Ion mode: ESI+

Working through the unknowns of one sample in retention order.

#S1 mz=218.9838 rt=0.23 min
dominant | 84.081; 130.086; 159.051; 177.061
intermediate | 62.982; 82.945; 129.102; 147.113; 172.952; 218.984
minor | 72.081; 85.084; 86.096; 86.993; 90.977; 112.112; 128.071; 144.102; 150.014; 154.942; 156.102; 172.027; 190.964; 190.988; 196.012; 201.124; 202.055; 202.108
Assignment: Reads as inorganic or metal-containing ion. This scan alone may not settle the call. Estimated probability 0.69.

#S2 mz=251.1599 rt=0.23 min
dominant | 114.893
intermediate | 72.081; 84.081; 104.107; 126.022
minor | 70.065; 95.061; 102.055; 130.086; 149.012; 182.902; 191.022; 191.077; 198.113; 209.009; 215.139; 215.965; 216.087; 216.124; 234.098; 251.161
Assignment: Ion formula C10H23N2O5+; adduct and structure open. This scan alone may not settle the call. Much of the strong signal is not assigned to this ion.

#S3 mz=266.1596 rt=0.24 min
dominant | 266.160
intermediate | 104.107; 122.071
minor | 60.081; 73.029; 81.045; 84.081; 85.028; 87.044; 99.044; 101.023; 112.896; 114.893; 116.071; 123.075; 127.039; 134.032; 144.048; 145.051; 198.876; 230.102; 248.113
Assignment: Ion formula C11H24NO6+; adduct and structure open.

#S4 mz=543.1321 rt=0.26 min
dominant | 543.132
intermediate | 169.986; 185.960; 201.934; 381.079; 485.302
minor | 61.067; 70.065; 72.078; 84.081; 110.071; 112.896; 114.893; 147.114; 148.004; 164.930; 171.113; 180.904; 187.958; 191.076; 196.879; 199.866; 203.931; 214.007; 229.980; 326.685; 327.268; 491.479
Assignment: Ion formula C21H28NaO15+; adduct and structure open. This scan alone may not settle the call.

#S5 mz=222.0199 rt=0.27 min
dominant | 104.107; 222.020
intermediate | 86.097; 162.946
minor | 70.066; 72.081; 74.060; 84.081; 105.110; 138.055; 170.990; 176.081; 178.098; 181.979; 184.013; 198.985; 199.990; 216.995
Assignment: Tentative composition C5H13KNO4S+. This spectrum alone may not be enough to confirm it. Much of the strong signal is not assigned to this ion.

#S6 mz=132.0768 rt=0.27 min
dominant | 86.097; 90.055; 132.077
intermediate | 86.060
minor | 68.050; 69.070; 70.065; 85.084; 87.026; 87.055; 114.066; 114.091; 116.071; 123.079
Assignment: [M+H]+ of C4H9N3O2, probably Creatine, CN(CC(=O)O)C(=N)N. Likely class: Carboxylic acids and derivatives. Estimated probability 0.88.
Candidates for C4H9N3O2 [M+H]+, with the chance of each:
Creatine, CN(CC(=O)O)C(=N)N, p=0.88
not listed, p=0.12
Peak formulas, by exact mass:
132.077 = C4H10N3O2+ precursor
90.055 = C3H8NO2+

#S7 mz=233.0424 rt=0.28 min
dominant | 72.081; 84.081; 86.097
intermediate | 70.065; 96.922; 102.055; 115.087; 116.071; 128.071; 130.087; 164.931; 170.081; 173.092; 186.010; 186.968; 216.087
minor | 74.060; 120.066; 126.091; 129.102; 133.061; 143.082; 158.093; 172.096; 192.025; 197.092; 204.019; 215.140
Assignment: Small ions: 116.071 C5H10NO2+, 102.055 C4H8NO2+, 84.081 C5H10N+, 74.060 C3H8NO+, 72.081 C4H10N+, 70.065 C4H8N+. Possible markers: 84.081 (lysine or pipecolate immonium), 70.065 (proline immonium).

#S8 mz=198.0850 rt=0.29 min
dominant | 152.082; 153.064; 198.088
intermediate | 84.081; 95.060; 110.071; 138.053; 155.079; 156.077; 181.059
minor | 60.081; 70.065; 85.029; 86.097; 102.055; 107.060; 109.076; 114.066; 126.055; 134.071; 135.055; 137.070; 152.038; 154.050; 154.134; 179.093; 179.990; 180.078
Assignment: Neutral losses: NH3 to 181.059, HNCO to 155.079, CH3NO to 153.064. Small ions: 156.077 C6H10N3O2+, 60.081 C3H10N+.

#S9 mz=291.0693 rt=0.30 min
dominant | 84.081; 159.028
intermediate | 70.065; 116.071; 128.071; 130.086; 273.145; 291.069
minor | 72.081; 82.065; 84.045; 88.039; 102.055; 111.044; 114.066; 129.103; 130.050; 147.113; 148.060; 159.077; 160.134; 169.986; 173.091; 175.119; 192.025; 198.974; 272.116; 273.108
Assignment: Tentatively Inosine, O=c1nc[nH]c2c1ncn2C1OC(CO)C(O)C1O (C10H12N4O5, [M+Na]+). This scan alone may not settle the call. Estimated probability 0.60.
Candidates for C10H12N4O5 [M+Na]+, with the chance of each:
Inosine, O=c1nc[nH]c2c1ncn2C1OC(CO)C(O)C1O, p=0.60
2-(hydroxymethyl)-5-(7H-purin-6-yloxy)oxolane-3,4-diol, OCC1OC(Oc2ncnc3nc[nH]c23)C(O)C1O, p=0.03
not listed, p=0.37
Peak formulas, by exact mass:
291.069 = C10H12N4NaO5+ precursor
159.077 = C6H11N2O3+
159.028 = C5H4N4NaO+
148.060 = C5H10NO4+
130.050 = C5H8NO3+
128.071 = C6H10NO2+
116.071 = C5H10NO2+
114.066 = C4H8N3O+
111.044 = C6H7O2+
102.055 = C4H8NO2+
88.039 = C3H6NO2+
84.081 = C5H10N+
84.045 = C4H6NO+
82.065 = C5H8N+
72.081 = C4H10N+
70.065 = C4H8N+

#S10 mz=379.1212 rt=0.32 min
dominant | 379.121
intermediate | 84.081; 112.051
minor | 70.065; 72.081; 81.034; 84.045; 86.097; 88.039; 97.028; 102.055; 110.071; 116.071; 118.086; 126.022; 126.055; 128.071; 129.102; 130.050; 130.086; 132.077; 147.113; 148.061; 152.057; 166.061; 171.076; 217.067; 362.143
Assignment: Small ions: 171.076 C7H11N2O3+, 147.113 C6H15N2O2+, 130.086 C6H12NO2+, 130.050 C5H8NO3+, 128.071 C6H10NO2+, 126.055 C6H8NO2+, 118.086 C5H12NO2+, 116.071 C5H10NO2+, 112.051 C4H6N3O+, 110.071 C5H8N3+, 102.055 C4H8NO2+, 97.028 C5H5O2+, 88.039 C3H6NO2+, 86.097 C5H12N+, 84.081 C5H10N+, 84.045 C4H6NO+, 81.034 C5H5O+, 72.081 C4H10N+, 70.065 C4H8N+. Possible markers: 110.071 (histidine immonium), 86.097 (leucine or isoleucine immonium), 84.081 (lysine or pipecolate immonium).

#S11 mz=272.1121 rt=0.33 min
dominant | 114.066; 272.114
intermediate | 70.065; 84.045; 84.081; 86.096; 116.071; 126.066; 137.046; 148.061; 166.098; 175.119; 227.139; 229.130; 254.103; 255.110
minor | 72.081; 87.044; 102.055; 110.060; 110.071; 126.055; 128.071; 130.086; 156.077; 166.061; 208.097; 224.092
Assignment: Small ions: 137.046 C5H5N4O+, 130.086 C6H12NO2+, 128.071 C6H10NO2+, 126.066 C5H8N3O+, 126.055 C6H8NO2+, 116.071 C5H10NO2+, 114.066 C4H8N3O+, 110.071 C5H8N3+, 110.060 C6H8NO+, 102.055 C4H8NO2+, 87.044 C4H7O2+, 86.096 C5H12N+, 84.081 C5H10N+, 84.045 C4H6NO+, 72.081 C4H10N+, 70.065 C4H8N+. Possible markers: 84.081 (lysine or pipecolate immonium), 70.065 (proline immonium).

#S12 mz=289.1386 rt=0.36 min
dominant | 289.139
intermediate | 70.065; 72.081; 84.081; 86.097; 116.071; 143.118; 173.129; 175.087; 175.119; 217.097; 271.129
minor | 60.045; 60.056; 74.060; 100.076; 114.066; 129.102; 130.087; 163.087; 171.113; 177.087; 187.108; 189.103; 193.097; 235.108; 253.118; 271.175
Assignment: Tentative composition C12H21N2O6+. This scan alone may not settle the call. Estimated probability 0.75.
Peak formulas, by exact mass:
289.139 = C12H21N2O6+ precursor
271.129 = C12H19N2O5+
253.118 = C12H17N2O4+
235.108 = C12H15N2O3+
217.097 = C12H13N2O2+
193.097 = C10H13N2O2+
189.103 = C11H13N2O+
187.108 = C8H15N2O3+
177.087 = C6H13N2O4+
175.087 = C10H11N2O+
173.129 = C8H17N2O2+
171.113 = C8H15N2O2+
163.087 = C9H11N2O+
143.118 = C7H15N2O+
130.087 = C6H12NO2+
129.102 = C6H13N2O+
116.071 = C5H10NO2+
100.076 = C5H10NO+
86.097 = C5H12N+
84.081 = C5H10N+
74.060 = C3H8NO+
72.081 = C4H10N+
70.065 = C4H8N+
60.045 = C2H6NO+

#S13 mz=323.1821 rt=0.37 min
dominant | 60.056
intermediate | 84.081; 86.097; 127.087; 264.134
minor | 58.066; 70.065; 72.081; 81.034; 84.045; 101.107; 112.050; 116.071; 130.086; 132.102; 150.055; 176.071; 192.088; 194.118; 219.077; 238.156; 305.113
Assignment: Small ions: 130.086 C6H12NO2+, 127.087 C6H11N2O+, 86.097 C5H12N+, 84.081 C5H10N+, 58.066 C3H8N+. Possible markers: 84.081 (lysine or pipecolate immonium). Ranked ion formulas (unconfirmed): C14H23N6O3+ (score 0.13, explains 96%).

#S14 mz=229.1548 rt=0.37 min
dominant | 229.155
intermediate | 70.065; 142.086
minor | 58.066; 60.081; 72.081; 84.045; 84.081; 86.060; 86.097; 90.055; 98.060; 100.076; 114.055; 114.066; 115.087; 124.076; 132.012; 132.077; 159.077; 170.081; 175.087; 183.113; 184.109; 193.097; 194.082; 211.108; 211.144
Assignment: Likely formula C11H20N2O3 ([M+H]+, ion C11H21N2O3+). Estimated probability 0.76.
Peak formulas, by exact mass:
229.155 = C11H21N2O3+ precursor
211.144 = C11H19N2O2+
183.113 = C9H15N2O2+
170.081 = C8H12NO3+
159.077 = C6H11N2O3+
142.086 = C7H12NO2+
124.076 = C7H10NO+
115.087 = C5H11N2O+
114.055 = C5H8NO2+
100.076 = C5H10NO+
98.060 = C5H8NO+
90.055 = C3H8NO2+
86.097 = C5H12N+
86.060 = C4H8NO+
84.081 = C5H10N+
84.045 = C4H6NO+
72.081 = C4H10N+
70.065 = C4H8N+
60.081 = C3H10N+
58.066 = C3H8N+

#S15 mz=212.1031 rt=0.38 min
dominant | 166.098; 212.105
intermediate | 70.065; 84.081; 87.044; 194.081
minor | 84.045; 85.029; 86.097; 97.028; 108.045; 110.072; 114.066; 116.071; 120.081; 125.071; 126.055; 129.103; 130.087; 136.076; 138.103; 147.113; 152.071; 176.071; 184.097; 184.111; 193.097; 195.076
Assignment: Neutral losses: NH3 to 195.076, CH2O2 to 166.098. Small ions: 138.103 C7H12N3+, 136.076 C8H10NO+, 130.087 C6H12NO2+, 129.103 C6H13N2O+, 126.055 C6H8NO2+, 125.071 C6H9N2O+, 120.081 C8H10N+, 116.071 C5H10NO2+, 108.045 C6H6NO+, 87.044 C4H7O2+, 86.097 C5H12N+, 85.029 C4H5O2+, 84.081 C5H10N+, 84.045 C4H6NO+, 70.065 C4H8N+. Possible markers: 84.081 (lysine or pipecolate immonium), 70.065 (proline immonium).

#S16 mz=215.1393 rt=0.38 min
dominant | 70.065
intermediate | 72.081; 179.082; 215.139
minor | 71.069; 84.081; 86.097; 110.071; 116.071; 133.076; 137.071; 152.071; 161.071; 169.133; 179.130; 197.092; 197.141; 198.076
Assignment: Likely formula C10H18N2O3 ([M+H]+, ion C10H19N2O3+). Likely class: Carboxylic acids and derivatives. This scan alone may not settle the call. Estimated probability 0.73.
Candidates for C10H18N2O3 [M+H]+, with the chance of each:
H-Pro-Val-OH, CC(C)C(NC(=O)C1CCCN1)C(=O)O, p=0.20
not listed, p=0.80
Peak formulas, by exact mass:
215.139 = C10H19N2O3+ precursor
137.071 = C7H9N2O+
133.076 = C8H9N2+
116.071 = C5H10NO2+
86.097 = C5H12N+
84.081 = C5H10N+
72.081 = C4H10N+
70.065 = C4H8N+

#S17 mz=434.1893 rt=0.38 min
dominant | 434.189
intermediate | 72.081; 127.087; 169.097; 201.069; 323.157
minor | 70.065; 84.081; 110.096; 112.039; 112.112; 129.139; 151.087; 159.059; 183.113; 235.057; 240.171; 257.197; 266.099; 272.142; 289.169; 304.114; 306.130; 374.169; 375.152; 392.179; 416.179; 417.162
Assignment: Likely formula C17H31N5O4S2 ([M+H]+, ion C17H32N5O4S2+). Estimated probability 0.87.
Peak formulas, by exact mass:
434.189 = C17H32N5O4S2+ precursor
417.162 = C17H29N4O4S2+
416.179 = C17H30N5O3S2+
392.179 = C15H30N5O3S2+
375.152 = C15H27N4O3S2+
374.169 = C15H28N5O2S2+
323.157 = C12H27N4O2S2+
306.130 = C12H24N3O2S2+
304.114 = C12H22N3O2S2+
289.169 = C12H25N4O2S+
272.142 = C12H22N3O2S+
266.099 = C9H20N3O2S2+
257.197 = C12H25N4O2+
240.171 = C12H22N3O2+
183.113 = C9H15N2O2+
169.097 = C8H13N2O2+
159.059 = C6H11N2OS+
151.087 = C8H11N2O+
129.139 = C7H17N2+
127.087 = C6H11N2O+
112.112 = C7H14N+
112.039 = C5H6NO2+
110.096 = C7H12N+
84.081 = C5H10N+
72.081 = C4H10N+
70.065 = C4H8N+

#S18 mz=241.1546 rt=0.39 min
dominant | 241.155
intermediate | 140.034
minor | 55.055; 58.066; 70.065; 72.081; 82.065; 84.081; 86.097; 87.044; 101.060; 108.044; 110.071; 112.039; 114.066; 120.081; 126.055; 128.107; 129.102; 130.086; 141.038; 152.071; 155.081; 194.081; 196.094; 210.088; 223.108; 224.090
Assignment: Tentative composition C12H21N2O3+. Estimated probability 0.79.
Peak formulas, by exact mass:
241.155 = C12H21N2O3+ precursor
155.081 = C7H11N2O2+
152.071 = C8H10NO2+
140.034 = C6H6NO3+
130.086 = C6H12NO2+
129.102 = C6H13N2O+
128.107 = C7H14NO+
126.055 = C6H8NO2+
120.081 = C8H10N+
112.039 = C5H6NO2+
108.044 = C6H6NO+
101.060 = C5H9O2+
87.044 = C4H7O2+
86.097 = C5H12N+
84.081 = C5H10N+
82.065 = C5H8N+
72.081 = C4H10N+
70.065 = C4H8N+
58.066 = C3H8N+
55.055 = C4H7+

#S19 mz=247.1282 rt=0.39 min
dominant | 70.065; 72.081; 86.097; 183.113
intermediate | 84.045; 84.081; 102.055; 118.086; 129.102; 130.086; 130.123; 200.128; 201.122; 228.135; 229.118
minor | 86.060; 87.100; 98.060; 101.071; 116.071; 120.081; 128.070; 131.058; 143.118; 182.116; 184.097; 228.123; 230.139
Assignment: Likely formula C10H18N2O5 ([M+H]+, ion C10H19N2O5+). Likely class: Carboxylic acids and derivatives. Estimated probability 0.94.
Candidates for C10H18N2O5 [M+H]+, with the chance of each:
Ile-Asp, CCC(C)C(N)C(=O)NC(CC(=O)O)C(=O)O, p=0.13
Leu-Asp, CC(C)CC(N)C(=O)NC(CC(=O)O)C(=O)O, p=0.11
Asp-Ile, CCC(C)C(NC(=O)C(N)CC(=O)O)C(=O)O, p=0.07
not listed, p=0.69
Peak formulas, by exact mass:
229.118 = C10H17N2O4+
184.097 = C9H14NO3+
183.113 = C9H15N2O2+
143.118 = C7H15N2O+
130.123 = C7H16NO+
130.086 = C6H12NO2+
129.102 = C6H13N2O+
128.070 = C6H10NO2+
120.081 = C8H10N+
118.086 = C5H12NO2+
116.071 = C5H10NO2+
102.055 = C4H8NO2+
101.071 = C4H9N2O+
98.060 = C5H8NO+
86.097 = C5H12N+
86.060 = C4H8NO+
84.081 = C5H10N+
84.045 = C4H6NO+
72.081 = C4H10N+
70.065 = C4H8N+
